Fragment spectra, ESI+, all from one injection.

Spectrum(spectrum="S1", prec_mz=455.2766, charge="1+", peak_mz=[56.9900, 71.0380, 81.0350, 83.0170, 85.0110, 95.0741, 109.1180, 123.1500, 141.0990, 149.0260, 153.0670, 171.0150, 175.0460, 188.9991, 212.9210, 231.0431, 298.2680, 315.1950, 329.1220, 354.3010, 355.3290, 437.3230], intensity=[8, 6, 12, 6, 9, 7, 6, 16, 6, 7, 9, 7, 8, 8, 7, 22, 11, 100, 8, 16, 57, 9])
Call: Ion formula probably C26H40NaO5+. This ion alone may not settle the call. Retention time: 16.9 min.

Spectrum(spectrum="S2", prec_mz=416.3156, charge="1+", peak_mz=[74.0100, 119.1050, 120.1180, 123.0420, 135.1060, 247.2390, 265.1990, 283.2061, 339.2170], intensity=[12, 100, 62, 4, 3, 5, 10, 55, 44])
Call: Ion formula probably C26H42NO3+. Much of the strong signal is not assigned to this ion. Retention time: 16.8 min.

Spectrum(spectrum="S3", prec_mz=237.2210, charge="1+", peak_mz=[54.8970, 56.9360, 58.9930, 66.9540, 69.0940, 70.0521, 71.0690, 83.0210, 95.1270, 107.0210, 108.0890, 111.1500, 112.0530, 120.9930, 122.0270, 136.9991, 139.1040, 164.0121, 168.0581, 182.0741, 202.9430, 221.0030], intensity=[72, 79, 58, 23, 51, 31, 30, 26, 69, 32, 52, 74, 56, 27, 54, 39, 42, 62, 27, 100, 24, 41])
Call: Ion formula probably C16H29O+. This scan alone may not settle the call. Much of the strong signal is not assigned to this ion. Retention time: 16.8 min.

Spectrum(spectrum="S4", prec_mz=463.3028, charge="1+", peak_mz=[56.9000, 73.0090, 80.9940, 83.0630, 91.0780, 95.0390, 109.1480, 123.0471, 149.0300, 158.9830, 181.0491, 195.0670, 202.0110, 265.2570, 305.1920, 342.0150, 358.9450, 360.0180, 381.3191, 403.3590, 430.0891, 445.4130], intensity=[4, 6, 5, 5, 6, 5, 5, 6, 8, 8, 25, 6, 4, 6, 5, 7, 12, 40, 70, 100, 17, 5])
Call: The ion is C25H44NaO6+. This ion alone may not settle the call. Retention time: 16.9 min.

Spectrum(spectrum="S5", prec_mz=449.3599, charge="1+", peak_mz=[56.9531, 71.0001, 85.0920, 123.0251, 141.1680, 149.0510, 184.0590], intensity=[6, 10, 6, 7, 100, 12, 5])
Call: Ion formula probably C26H50NaO4+. This ion alone may not settle the call. Much of the strong signal is not assigned to this ion. Retention time: 16.8 min.

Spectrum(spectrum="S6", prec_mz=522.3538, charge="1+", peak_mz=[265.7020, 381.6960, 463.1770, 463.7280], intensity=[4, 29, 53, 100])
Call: Ion formula probably C26H53NO7P+. This scan alone may not settle the call. Much of the strong signal is not assigned to this ion. Retention time: 16.8 min.

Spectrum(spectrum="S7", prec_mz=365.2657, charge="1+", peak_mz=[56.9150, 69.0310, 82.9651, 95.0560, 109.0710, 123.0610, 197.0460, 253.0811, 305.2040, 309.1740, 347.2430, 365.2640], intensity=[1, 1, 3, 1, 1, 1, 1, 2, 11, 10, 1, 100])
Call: The ion is C20H38NaO4+. This scan alone may not settle the call. Retention time: 16.9 min.

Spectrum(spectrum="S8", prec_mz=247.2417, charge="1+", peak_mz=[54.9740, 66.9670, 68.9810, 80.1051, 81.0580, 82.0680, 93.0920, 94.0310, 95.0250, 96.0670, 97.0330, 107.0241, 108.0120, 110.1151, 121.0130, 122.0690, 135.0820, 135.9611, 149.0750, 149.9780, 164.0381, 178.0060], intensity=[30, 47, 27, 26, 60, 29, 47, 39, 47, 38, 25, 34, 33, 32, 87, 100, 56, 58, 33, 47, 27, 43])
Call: Ion formula probably C18H31+. This scan alone may not settle the call. Much of the strong signal is not assigned to this ion. Retention time: 16.8 min.

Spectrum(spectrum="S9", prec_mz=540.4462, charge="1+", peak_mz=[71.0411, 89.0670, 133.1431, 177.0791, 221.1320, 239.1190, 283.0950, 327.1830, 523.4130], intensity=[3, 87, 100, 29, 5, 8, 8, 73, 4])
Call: The ion is C28H62NO8+. This scan alone may not settle the call. Much of the strong signal is not assigned to this ion. Retention time: 16.9 min.

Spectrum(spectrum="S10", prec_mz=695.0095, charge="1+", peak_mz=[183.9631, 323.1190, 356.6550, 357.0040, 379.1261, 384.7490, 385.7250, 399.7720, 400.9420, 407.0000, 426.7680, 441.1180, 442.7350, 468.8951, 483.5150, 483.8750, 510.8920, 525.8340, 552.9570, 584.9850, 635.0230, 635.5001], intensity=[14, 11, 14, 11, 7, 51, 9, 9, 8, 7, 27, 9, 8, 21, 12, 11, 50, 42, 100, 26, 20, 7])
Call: Likely inorganic or metal-containing ion. Retention time: 16.9 min.

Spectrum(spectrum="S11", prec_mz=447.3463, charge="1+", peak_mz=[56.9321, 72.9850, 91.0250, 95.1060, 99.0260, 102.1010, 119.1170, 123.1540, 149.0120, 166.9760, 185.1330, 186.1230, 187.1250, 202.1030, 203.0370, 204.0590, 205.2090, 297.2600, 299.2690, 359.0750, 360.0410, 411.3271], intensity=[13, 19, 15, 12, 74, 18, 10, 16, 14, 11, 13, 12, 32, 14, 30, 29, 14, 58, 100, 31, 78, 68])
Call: Ion formula probably C28H47O4+. This scan alone may not settle the call. Much of the strong signal is not assigned to this ion. Retention time: 16.9 min.

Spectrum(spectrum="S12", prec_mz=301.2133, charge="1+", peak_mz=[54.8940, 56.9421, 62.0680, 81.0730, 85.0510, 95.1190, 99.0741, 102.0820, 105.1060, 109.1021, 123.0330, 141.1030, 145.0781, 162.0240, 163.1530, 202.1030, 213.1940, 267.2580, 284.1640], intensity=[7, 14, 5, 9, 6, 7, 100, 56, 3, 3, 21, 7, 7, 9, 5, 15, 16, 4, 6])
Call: Ion formula probably C18H30NaO2+. This ion alone may not settle the call. Much of the strong signal is not assigned to this ion. Retention time: 16.9 min.

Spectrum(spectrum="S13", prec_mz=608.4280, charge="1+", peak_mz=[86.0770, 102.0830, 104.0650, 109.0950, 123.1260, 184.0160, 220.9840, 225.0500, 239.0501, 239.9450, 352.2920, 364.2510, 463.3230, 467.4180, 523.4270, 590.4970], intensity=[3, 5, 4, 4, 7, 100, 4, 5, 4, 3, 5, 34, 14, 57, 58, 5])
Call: Ion formula probably C31H63NO8P+. This scan alone may not settle the call. Retention time: 16.8 min.

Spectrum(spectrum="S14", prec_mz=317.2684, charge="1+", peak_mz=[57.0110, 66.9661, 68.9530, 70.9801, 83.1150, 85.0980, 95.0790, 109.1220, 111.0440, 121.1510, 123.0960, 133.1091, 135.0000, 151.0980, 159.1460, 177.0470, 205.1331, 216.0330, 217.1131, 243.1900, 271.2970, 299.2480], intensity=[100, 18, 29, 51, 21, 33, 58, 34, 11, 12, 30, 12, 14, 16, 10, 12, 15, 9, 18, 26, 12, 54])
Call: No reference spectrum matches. No confident formula. Retention time: 16.9 min.

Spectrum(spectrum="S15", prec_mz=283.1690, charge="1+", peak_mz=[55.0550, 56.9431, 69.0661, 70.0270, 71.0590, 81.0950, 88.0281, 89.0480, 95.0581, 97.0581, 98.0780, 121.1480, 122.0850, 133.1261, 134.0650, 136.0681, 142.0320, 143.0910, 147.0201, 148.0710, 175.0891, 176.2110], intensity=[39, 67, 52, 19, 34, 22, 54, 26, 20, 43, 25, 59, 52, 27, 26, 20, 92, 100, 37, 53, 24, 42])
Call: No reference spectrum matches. No confident formula. Retention time: 16.8 min.

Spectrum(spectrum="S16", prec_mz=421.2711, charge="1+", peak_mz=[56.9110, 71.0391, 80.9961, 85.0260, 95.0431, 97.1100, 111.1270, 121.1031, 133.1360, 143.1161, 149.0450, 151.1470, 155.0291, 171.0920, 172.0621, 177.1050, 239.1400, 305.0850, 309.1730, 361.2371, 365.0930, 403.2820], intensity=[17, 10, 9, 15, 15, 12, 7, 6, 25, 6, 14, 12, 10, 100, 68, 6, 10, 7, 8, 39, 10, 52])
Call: Ion formula probably C26H38NaO3+. This ion alone may not settle the call. Retention time: 16.8 min.

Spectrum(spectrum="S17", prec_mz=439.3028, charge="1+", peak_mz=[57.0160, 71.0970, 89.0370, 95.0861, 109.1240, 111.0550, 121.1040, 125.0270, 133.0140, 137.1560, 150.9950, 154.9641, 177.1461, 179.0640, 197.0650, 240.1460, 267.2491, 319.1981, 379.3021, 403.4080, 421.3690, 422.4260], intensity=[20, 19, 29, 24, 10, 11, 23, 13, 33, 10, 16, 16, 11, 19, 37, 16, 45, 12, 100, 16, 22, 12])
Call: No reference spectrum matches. No confident formula. Retention time: 16.8 min.

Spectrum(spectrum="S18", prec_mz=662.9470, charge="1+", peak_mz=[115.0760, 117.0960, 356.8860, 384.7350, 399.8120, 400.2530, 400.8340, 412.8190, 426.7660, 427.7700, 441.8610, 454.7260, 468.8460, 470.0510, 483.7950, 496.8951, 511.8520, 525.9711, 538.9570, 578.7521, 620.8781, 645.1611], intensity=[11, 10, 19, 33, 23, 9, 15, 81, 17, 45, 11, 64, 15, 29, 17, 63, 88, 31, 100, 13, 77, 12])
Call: Likely inorganic or metal-containing ion. Retention time: 16.8 min.

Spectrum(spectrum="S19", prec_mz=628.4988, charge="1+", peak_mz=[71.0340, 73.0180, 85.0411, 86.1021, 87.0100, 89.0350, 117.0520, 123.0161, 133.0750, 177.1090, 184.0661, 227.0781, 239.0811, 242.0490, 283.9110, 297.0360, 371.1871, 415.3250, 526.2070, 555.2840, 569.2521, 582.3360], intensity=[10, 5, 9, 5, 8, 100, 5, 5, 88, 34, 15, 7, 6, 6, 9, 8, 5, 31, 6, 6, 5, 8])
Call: The ion is C32H70NO10+. This scan alone may not settle the call. Much of the strong signal is not assigned to this ion. Retention time: 16.9 min.

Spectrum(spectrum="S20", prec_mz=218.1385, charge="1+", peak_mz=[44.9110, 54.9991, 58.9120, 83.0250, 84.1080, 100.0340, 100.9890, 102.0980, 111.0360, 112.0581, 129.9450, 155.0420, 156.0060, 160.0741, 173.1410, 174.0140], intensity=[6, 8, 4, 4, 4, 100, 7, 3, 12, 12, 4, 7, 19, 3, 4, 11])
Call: Ion formula probably C10H20NO4+. Much of the strong signal is not assigned to this ion. Retention time: 16.9 min.

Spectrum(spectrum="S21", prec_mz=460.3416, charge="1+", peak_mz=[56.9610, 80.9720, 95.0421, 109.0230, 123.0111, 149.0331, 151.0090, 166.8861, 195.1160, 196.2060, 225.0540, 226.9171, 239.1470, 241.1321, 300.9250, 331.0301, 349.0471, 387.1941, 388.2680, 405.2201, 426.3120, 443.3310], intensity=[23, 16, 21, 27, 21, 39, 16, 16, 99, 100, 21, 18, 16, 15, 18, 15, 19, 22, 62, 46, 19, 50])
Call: Ion formula probably C28H46NO4+. Much of the strong signal is not assigned to this ion. Retention time: 16.9 min.

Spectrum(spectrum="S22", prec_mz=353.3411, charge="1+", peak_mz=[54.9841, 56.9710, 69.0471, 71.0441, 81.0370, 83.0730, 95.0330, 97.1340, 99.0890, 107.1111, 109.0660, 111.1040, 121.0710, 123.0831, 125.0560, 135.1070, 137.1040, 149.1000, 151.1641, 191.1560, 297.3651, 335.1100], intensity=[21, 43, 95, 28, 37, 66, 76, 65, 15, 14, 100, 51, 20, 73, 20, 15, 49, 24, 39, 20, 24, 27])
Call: The ion is C23H45O2+. This scan alone may not settle the call. Much of the strong signal is not assigned to this ion. Retention time: 16.9 min.

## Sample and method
Species: Homo sapiens
MS platform: Orbitrap Eclipse
Material: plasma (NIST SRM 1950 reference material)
Method: MS/MS in quadrupole linear ion trap
Title: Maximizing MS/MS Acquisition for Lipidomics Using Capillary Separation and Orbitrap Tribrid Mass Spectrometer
Keywords: lipidomics, nanoLC, tribrid instrument
Accession: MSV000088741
